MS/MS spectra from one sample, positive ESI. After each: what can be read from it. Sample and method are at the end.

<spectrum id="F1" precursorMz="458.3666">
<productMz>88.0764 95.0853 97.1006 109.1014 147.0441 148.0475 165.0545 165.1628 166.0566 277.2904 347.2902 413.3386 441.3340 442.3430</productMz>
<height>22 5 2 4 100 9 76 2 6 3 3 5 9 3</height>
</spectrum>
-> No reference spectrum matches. Tentative formulas, best first: C29H48NO3+ 0.19. Small ions: 88.0764 C4H10NO+. Elutes at 14.7 min.

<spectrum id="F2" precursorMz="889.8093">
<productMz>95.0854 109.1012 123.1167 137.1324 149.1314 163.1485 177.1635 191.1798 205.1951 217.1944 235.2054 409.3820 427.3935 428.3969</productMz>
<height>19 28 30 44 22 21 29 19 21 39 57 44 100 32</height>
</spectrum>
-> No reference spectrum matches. Formula: undetermined. Small ions: 163.1485 C12H19+. Elutes at 14.8 min.

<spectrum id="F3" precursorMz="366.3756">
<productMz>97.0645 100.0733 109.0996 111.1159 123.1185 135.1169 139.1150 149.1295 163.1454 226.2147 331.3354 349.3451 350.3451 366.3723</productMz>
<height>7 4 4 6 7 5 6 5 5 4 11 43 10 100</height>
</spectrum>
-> Tentatively the lipid FA 24:1 amide (C24H47NO, [M+H]+). Confidence 0.60. Elutes at 14.8 min.
Assigned peaks: 366.3723 precursor; 350.3451 C23H44NO+ (loss of CH4); 349.3451 C24H45O+ (loss of NH3); 331.3354 C24H43+ (loss of H2O + NH3); 226.2147 C14H28NO+; 135.1169 C10H15+; 111.1159 C8H15+; 109.0996 C8H13+; 97.0645 C6H9O+

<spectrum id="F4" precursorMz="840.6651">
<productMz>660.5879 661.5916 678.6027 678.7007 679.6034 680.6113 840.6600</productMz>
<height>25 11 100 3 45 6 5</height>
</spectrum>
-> Likely the lipid HexCer 42:3;O4 (C48H89NO10, [M+H]+). Confidence 0.81. Elutes at 14.9 min.
Assigned peaks: 840.6600 precursor; 680.6113 C42H82NO5+; 678.6027 C42H80NO5+; 660.5879 C42H78NO4+

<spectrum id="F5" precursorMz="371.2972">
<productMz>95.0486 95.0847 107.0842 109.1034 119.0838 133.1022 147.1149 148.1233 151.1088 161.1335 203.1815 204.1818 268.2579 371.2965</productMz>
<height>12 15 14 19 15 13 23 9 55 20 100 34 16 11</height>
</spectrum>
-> Best ion formula, uncertain: C25H39O2+. This scan alone may not settle the call. Much of the strong signal is not assigned to this ion. Elutes at 14.9 min.

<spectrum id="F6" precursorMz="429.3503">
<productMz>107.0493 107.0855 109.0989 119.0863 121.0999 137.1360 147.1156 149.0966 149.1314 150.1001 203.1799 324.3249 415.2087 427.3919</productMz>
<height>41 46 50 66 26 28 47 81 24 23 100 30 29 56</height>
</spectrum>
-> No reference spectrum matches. Formula: undetermined. Elutes at 14.9 min.

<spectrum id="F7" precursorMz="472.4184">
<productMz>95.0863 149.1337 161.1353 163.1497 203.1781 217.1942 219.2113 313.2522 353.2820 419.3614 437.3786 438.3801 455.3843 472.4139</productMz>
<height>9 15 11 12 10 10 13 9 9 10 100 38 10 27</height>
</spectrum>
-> Ion C31H54NO2+, likely [M+NH4]+ of C31H50O2; structure open. This scan alone may not settle the call. Confidence 0.92. Elutes at 15.0 min.
Assigned peaks: 472.4139 precursor; 455.3843 C31H51O2+ (loss of NH3); 437.3786 C31H49O+ (loss of H2O + NH3); 419.3614 C31H47+ (loss of 2 H2O + NH3); 313.2522 C22H33O+; 219.2113 C16H27+; 217.1942 C16H25+; 203.1781 C15H23+; 163.1497 C12H19+; 95.0863 C7H11+

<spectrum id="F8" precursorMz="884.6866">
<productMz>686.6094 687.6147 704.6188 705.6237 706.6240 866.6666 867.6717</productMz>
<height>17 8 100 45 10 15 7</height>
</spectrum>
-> Tentatively the lipid HexCer 44:3;O5 (C50H93NO11, [M+H]+). Confidence 0.60. Elutes at 15.1 min.
Assigned peaks: 866.6666 C50H92NO10+ (loss of H2O); 704.6188 C44H82NO5+; 687.6147 C41H83O7+; 686.6094 C44H80NO4+

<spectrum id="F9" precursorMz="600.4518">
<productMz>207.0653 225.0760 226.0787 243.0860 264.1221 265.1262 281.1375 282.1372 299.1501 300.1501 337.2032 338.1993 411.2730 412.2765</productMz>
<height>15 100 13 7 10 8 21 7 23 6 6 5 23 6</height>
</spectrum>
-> Best ion formula, uncertain: C33H62NO8+. Confidence 0.66. Elutes at 15.3 min.
Assigned peaks: 411.2730 C23H39O6+; 299.1501 C15H23O6+; 281.1375 C15H21O5+; 265.1262 C11H21O7+; 264.1221 C14H18NO4+; 243.0860 C11H15O6+; 225.0760 C11H13O5+; 207.0653 C11H11O4+

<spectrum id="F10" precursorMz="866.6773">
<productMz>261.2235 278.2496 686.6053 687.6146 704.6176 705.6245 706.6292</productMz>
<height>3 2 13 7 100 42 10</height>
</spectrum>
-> Tentatively the lipid HexCer 44:3;O5 (C50H93NO11, [M+H-H2O]+). Confidence 0.50. Elutes at 15.3 min.
Assigned peaks: 704.6176 C44H82NO5+; 687.6146 C41H83O7+; 686.6053 C44H80NO4+

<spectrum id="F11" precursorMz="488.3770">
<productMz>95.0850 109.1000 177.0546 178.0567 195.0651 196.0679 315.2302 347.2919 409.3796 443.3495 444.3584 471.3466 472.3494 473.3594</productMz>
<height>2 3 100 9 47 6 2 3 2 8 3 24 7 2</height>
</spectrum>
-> Ion C30H50NO4+, likely [M+NH4]+ of C30H46O4; structure open. Confidence 0.74. Elutes at 15.3 min.
Assigned peaks: 471.3466 C30H47O4+ (loss of NH3); 443.3495 C29H47O3+ (loss of CH3NO); 195.0651 C10H11O4+; 177.0546 C10H9O3+

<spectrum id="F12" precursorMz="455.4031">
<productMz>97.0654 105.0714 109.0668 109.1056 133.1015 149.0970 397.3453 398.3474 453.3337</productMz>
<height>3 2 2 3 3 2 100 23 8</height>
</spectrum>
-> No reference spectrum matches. Tentative formulas, best first: C30H51N2O+ 0.08. Elutes at 15.4 min.

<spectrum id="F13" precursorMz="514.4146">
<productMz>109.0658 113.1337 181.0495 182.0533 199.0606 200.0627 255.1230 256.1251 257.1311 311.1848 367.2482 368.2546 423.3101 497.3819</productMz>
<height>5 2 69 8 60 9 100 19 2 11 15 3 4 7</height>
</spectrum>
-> Best ion formula, uncertain: C29H56NO6+. This scan alone may not settle the call. Confidence 0.69. Elutes at 15.5 min.
Assigned peaks: 497.3819 C29H53O6+ (loss of NH3); 255.1230 C13H19O5+; 199.0606 C9H11O5+; 181.0495 C9H9O4+; 109.0658 C7H9O+

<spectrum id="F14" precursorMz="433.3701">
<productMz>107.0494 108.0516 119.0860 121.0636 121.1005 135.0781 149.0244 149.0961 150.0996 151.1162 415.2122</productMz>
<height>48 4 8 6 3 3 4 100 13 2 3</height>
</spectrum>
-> Best ion formula, uncertain: C28H49O3+. Confidence 0.63. Elutes at 15.7 min.
Assigned peaks: 149.0961 C10H13O+; 121.0636 C8H9O+; 119.0860 C9H11+; 107.0494 C7H7O+

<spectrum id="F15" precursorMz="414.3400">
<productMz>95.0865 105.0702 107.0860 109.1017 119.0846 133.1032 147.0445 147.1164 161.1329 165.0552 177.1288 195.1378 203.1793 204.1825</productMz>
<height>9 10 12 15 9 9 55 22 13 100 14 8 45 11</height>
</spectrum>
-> Ion C27H44NO2+, likely [M+NH4]+ of C27H40O2; structure open. Likely class: Prenol lipids. Confidence 0.92. Elutes at 15.7 min.
Assigned peaks: 203.1793 C15H23+; 195.1378 C12H19O2+; 177.1288 C12H17O+; 161.1329 C12H17+; 147.1164 C11H15+; 147.0445 C9H7O2+; 119.0846 C9H11+; 109.1017 C8H13+; 107.0860 C8H11+; 105.0702 C8H9+; 95.0865 C7H11+

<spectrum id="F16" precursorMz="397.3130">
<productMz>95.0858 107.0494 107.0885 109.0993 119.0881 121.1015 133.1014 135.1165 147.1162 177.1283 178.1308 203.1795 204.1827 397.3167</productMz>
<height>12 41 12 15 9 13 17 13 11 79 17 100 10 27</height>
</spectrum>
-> Best ion formula, uncertain: C27H41O2+. This scan alone may not settle the call. Confidence 0.78. Elutes at 15.8 min.
Assigned peaks: 203.1795 C15H23+; 177.1283 C12H17O+; 147.1162 C11H15+; 135.1165 C10H15+; 133.1014 C10H13+; 109.0993 C8H13+; 107.0494 C7H7O+; 95.0858 C7H11+

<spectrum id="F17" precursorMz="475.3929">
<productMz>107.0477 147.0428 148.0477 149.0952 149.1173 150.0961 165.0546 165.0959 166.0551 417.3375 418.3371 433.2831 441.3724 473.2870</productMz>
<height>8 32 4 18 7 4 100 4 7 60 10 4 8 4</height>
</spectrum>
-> Best ion formula, uncertain: C29H51N2O3+. This ion alone may not settle the call. Confidence 0.77. Elutes at 15.8 min.
Assigned peaks: 417.3375 C27H45O3+ (loss of C2H6N2); 165.0546 C9H9O3+; 149.0952 C10H13O+; 147.0428 C9H7O2+; 107.0477 C7H7O+

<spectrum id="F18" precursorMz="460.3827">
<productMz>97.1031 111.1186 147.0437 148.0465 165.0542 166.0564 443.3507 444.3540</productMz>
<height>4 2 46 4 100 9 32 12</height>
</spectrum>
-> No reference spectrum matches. Tentative formulas, best first: C26H54NO3S+ 0.42. Elutes at 15.9 min.

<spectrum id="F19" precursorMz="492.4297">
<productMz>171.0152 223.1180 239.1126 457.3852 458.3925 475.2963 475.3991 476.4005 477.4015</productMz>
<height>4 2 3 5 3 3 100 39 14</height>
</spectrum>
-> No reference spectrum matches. Tentative formulas, best first: C27H58NO6+ 0.10. Mass differences fit NH3 to 475.3991. Elutes at 16.0 min.

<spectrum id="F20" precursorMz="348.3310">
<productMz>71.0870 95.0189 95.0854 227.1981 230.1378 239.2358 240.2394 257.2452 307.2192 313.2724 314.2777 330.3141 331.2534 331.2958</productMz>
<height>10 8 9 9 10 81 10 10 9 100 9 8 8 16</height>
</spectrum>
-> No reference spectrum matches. Formula: undetermined. Small ions: 71.0870 C5H11+. Elutes at 16.1 min.

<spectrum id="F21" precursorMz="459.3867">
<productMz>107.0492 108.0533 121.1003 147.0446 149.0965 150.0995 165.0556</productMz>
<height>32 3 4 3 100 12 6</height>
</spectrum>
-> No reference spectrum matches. Tentative formulas, best first: C27H55O3S+ 0.26; C30H51O3+ 0.24. Elutes at 16.1 min.

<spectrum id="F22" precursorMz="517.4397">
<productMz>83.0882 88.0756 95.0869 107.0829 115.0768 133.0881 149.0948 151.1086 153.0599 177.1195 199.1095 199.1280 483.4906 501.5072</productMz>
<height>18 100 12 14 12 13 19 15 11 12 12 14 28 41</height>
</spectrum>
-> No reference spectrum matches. Formula: undetermined. Small ions: 115.0768 C6H11O2+, 95.0869 C7H11+, 88.0756 C4H10NO+. Elutes at 16.2 min.

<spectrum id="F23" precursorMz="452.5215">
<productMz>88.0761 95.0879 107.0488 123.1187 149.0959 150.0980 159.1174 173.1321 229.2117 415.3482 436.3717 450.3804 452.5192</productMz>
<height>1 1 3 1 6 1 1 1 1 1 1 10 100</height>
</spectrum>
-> Best ion formula, uncertain: C31H66N+. This scan alone may not settle the call. Elutes at 16.2 min.

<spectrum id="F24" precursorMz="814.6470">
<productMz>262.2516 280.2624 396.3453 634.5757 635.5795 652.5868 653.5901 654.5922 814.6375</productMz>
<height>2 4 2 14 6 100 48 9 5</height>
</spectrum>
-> Tentatively the lipid HexCer 40:2;O4 (C46H87NO10, [M+H]+). Confidence 0.65. Elutes at 16.2 min.
Assigned peaks: 814.6375 precursor; 652.5868 C40H78NO5+; 634.5757 C40H76NO4+

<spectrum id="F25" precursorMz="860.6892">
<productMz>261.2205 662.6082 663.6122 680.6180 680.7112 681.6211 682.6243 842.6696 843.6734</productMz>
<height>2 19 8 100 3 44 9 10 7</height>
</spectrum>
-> Tentatively the lipid HexCer 42:1;O5 (C48H93NO11, [M+H]+). Confidence 0.65. Elutes at 16.2 min.
Assigned peaks: 842.6696 C48H92NO10+ (loss of H2O); 680.6180 C42H82NO5+; 662.6082 C42H80NO4+

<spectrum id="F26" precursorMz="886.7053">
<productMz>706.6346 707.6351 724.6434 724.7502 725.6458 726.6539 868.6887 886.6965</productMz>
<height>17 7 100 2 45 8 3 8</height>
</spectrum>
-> Tentatively the lipid HexCer 44:2;O5 (C50H95NO11, [M+H]+). This scan alone may not settle the call. Confidence 0.55. Elutes at 16.2 min.
Assigned peaks: 726.6539 C44H88NO6+; 724.6434 C44H86NO6+; 706.6346 C44H84NO5+

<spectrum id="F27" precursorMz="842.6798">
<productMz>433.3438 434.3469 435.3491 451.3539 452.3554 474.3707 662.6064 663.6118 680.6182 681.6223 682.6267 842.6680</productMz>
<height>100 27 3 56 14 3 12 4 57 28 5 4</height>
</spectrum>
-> Best ion formula, uncertain: C48H92NO10+. This scan alone may not settle the call. Confidence 0.77. Elutes at 16.3 min.
Assigned peaks: 842.6680 precursor; 680.6182 C42H82NO5+; 662.6064 C42H80NO4+; 451.3539 C31H47O2+; 433.3438 C31H45O+

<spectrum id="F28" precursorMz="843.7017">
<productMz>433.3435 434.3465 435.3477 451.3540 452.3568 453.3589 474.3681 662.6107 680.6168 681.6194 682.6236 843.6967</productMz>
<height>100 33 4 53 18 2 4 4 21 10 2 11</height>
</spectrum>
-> Best ion formula, uncertain: C58H92NaO2+. Confidence 0.85. Elutes at 16.3 min.

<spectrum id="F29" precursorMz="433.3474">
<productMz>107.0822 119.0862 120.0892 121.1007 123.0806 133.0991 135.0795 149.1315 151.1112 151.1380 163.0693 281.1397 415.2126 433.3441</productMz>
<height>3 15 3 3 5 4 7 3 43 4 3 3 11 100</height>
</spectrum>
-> Ion C29H46NaO+, likely [M+Na]+ of C29H46O; structure open. This ion alone may not settle the call. Confidence 0.80. Elutes at 16.4 min.
Assigned peaks: 433.3441 precursor; 151.1112 C10H15O+; 123.0806 C8H11O+; 119.0862 C9H11+

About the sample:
Source given for the study: eudicotyledons
MS platform: Maxis II q-TOF
Preparation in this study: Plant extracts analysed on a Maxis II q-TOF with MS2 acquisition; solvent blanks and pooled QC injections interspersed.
Material: stem
Dataset: Various plant parts
